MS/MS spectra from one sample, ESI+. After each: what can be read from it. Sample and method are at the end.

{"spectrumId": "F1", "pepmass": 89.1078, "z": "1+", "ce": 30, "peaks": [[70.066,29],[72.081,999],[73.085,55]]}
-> Ion C4H13N2+, likely [M+H]+ of C4H12N2; structure open. Confidence 0.81. It comes off at 642 s.
Assigned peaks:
  72.081 C4H10N+ (loss of NH3)
Candidates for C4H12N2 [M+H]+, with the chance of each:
  Putrescine, NCCCCN 0.16
  1,1-Dimethylethylenediamine, CN(C)CCN 0.05
  N-Ethylethylenediamine, CCNCCN 0.03
  something else 0.76

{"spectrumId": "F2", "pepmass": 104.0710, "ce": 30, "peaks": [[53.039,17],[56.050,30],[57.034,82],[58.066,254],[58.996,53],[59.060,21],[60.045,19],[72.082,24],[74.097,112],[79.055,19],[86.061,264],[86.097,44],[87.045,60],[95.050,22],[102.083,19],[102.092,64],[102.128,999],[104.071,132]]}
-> Best ion formula, uncertain: C4H10NO2+. Some main peaks are unassigned, so the spectrum may be mixed. It comes off at 640 s.

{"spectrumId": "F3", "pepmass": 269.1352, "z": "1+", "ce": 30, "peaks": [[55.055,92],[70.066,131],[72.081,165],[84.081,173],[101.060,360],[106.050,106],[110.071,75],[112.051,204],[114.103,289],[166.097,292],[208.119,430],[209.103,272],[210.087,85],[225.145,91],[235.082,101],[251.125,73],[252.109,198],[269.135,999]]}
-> Best ion formula, uncertain: C10H17N6O3+. This scan alone may not settle the call. Confidence 0.81. It comes off at 641 s.
Assigned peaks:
  55.055 C4H7+
  70.066 C4H8N+
  72.081 C4H10N+
  84.081 C5H10N+
  101.060 C5H9O2+
  106.050 C3H8NO3+
  110.071 C5H8N3+
  112.051 C4H6N3O+
  114.103 C5H12N3+
  166.097 C8H12N3O+
  208.119 C9H14N5O+ (loss of CH3NO2)
  209.103 C9H13N4O2+ (loss of CH4N2O)
  210.087 C9H12N3O3+ (loss of CH5N3)
  225.145 C9H17N6O+ (loss of CO2)
  251.125 C10H15N6O2+ (loss of H2O)
  252.109 C10H14N5O3+ (loss of NH3)
  269.135 C10H17N6O3+ (precursor)

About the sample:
Organism or sample type: Mus musculus gut microbiota
Mass spectrometer: Thermo Q Exactive Orbitrap
Dose: 4 g/L
Method: HILIC positive mode
Material: culture medium of fecal microbiota
Treatment: 13C-cellulose
Time: 24 h
Sample metadata: matrix: Media
Study: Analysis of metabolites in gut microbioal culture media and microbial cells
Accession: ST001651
